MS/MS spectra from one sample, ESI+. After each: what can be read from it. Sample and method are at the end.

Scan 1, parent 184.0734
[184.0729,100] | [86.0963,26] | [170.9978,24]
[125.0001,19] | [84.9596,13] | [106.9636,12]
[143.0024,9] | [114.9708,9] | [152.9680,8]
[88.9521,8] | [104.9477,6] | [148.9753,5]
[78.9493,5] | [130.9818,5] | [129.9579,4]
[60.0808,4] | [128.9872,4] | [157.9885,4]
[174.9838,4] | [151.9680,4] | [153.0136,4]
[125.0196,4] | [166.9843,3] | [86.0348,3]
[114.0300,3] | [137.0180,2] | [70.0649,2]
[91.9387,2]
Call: The ion is C5H15NO4P+. Observed at 1.1 min.

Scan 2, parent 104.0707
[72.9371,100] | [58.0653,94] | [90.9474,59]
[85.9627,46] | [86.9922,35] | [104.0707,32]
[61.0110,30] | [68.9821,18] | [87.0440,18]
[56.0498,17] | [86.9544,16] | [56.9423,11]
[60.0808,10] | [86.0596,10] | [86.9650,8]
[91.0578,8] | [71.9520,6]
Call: C4H10NO2+; most likely C4H9NO2 as [M+H]+. No structure assigned. Much of the strong signal is not assigned to this ion. Observed at 1.1 min.

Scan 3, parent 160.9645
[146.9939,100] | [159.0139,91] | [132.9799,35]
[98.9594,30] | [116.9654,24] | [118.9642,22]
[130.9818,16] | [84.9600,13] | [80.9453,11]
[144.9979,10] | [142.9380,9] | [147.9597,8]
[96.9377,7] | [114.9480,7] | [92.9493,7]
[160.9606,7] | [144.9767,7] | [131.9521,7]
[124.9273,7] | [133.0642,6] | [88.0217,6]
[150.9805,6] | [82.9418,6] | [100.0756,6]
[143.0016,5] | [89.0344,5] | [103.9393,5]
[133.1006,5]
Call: Likely inorganic or metal-containing ion. Confidence 0.80. Observed at 1.1 min.

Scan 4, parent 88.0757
[88.0757,100] [C4H10NO+ precursor] | [71.0127,24] | [70.0652,22] [C4H8N+ (loss of H2O)]
[60.0447,10] [C2H6NO+ (loss of C2H4)] | [72.0442,7] [C3H6NO+ (loss of CH4)] | [75.9446,5]
[72.9980,5] | [60.9583,4] | [58.0654,4] [C3H8N+ (loss of CH2O)]
[70.9415,3] | [71.0489,3] [C4H7O+ (loss of NH3)] | [73.9146,2]
[72.9550,2]
Call: The ion is C4H10NO+. May be an in-source fragment. Confidence 1.00. Observed at 1.2 min.

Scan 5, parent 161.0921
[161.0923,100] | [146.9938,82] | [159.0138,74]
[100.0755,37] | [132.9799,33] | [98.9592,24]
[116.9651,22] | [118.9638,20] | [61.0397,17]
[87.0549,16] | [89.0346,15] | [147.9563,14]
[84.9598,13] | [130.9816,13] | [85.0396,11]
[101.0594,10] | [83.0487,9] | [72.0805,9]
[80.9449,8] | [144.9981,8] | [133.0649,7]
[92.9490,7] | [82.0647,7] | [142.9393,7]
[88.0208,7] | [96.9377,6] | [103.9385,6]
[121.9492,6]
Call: Best ion formula, uncertain: C6H13N2O3+. The call may need more than this one scan. Observed at 1.2 min.

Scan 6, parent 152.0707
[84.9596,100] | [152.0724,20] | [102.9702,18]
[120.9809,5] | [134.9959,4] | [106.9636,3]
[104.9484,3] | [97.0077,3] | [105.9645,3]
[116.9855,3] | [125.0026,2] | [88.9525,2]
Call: Best ion formula, uncertain: C8H10NO2+. The call may need more than this one scan. Much of the strong signal is not assigned to this ion. Observed at 1.2 min.

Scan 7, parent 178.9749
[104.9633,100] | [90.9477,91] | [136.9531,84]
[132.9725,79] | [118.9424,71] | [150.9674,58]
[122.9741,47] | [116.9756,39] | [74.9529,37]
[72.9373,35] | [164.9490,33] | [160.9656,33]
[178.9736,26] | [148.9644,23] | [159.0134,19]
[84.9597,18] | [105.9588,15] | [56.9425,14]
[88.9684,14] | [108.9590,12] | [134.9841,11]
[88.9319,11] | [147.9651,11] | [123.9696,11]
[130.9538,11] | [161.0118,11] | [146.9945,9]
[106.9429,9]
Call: Likely inorganic or metal-containing ion. Confidence 0.80. Observed at 1.2 min.

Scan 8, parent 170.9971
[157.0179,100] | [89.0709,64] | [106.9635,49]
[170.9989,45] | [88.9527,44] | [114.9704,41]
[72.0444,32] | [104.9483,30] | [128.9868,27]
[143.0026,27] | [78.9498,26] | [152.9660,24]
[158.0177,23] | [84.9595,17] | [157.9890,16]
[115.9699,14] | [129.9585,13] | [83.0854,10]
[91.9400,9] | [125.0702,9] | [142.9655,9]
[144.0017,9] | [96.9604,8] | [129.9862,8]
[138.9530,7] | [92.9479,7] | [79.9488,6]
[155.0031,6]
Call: Likely inorganic or metal-containing ion. Confidence 0.80. Observed at 1.2 min.

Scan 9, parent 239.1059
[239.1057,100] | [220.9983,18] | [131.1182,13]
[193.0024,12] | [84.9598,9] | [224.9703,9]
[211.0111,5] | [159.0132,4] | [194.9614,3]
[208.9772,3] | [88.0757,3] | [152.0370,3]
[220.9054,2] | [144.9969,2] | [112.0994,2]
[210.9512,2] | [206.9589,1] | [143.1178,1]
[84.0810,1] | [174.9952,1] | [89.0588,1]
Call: The ion is C8H19N2O4S+. Observed at 1.2 min.

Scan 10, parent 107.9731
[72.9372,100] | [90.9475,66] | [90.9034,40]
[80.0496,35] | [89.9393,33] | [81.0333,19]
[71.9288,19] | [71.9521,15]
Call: Likely inorganic or metal-containing ion. Confidence 0.80. Observed at 1.2 min.

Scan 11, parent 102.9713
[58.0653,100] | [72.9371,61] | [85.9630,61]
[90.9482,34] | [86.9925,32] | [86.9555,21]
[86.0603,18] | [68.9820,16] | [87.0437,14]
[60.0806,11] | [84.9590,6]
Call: Likely inorganic or metal-containing ion. Confidence 0.80. Observed at 1.3 min.

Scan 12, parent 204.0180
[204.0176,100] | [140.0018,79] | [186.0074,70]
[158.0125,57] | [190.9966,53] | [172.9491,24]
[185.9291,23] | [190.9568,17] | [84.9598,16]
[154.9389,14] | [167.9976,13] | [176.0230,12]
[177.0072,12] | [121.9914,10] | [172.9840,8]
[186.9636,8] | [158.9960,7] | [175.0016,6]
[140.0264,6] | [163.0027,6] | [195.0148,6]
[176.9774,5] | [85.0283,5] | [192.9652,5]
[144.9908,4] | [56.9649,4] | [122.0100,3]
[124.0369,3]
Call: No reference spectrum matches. No formula scored well. Mass differences fit H2O to 186.0074, 2 H2O to 167.9976, CH2O2 to 158.0125, CH2O2 + H2O to 140.0018. Observed at 1.4 min.

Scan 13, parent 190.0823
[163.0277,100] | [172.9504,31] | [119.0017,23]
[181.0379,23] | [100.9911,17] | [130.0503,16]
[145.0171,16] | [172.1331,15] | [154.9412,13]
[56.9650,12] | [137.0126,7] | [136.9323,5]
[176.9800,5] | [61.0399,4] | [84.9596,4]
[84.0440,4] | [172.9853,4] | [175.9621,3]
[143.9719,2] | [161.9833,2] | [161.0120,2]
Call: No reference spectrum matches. No formula scored well. Observed at 1.4 min.

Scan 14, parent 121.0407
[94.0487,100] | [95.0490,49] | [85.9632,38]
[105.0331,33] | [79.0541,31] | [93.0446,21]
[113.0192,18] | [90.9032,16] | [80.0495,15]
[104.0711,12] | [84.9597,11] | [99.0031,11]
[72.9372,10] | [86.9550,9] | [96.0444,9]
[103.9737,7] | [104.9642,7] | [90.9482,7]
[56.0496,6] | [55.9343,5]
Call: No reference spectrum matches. No formula scored well. Mass differences fit CO to 93.0446. Observed at 1.4 min.

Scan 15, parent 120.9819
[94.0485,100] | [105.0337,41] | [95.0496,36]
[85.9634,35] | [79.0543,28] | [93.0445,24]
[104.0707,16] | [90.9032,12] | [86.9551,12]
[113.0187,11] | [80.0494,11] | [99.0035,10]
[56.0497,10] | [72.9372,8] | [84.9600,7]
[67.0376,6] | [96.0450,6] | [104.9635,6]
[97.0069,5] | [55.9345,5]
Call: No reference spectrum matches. No formula scored well. Observed at 1.4 min.

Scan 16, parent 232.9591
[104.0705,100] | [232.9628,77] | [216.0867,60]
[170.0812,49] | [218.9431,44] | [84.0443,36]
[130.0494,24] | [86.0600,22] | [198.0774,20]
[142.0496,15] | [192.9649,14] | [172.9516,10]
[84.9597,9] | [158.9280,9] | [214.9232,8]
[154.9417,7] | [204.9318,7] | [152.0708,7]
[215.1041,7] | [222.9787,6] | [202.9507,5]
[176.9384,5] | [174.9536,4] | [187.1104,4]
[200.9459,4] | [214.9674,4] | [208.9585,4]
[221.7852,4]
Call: Likely inorganic or metal-containing ion. Confidence 0.80. Observed at 1.4 min.

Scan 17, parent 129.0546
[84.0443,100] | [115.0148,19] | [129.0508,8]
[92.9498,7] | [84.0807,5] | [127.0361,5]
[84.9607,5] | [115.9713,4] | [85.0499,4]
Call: Best ion formula, uncertain: C6H9O3+. Much of the strong signal is not assigned to this ion. Observed at 1.5 min.

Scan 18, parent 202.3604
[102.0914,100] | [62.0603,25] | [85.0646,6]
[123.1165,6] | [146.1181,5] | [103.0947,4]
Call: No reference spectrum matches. No formula scored well. Observed at 1.5 min.

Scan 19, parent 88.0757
[88.0756,100] [C4H10NO+ precursor] | [71.0127,31] | [70.0650,27] [C4H8N+ (loss of H2O)]
[72.0446,23] [C3H6NO+ (loss of CH4)] | [60.0445,11] [C2H6NO+ (loss of C2H4)] | [70.9420,7]
[75.9446,6] | [60.0807,5] [C3H10N+ (loss of CO)] | [72.9980,5]
[72.9374,5] | [71.0491,4] [C4H7O+ (loss of NH3)] | [58.0651,3] [C3H8N+ (loss of CH2O)]
[60.9580,3]
Call: C4H10NO+; most likely C4H9NO as [M+H]+. No structure assigned. Confidence 0.96. Observed at 1.5 min.
Chance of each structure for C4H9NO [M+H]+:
Dimethylacetamide, CC(=O)N(C)C, p=0.31
Isobutyramide, CC(C)C(N)=O, p=0.06
none of these, p=0.63

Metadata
Organism: Mus musculus
Instrument: Q Exactive HF
Material: pancreatic islets
Study: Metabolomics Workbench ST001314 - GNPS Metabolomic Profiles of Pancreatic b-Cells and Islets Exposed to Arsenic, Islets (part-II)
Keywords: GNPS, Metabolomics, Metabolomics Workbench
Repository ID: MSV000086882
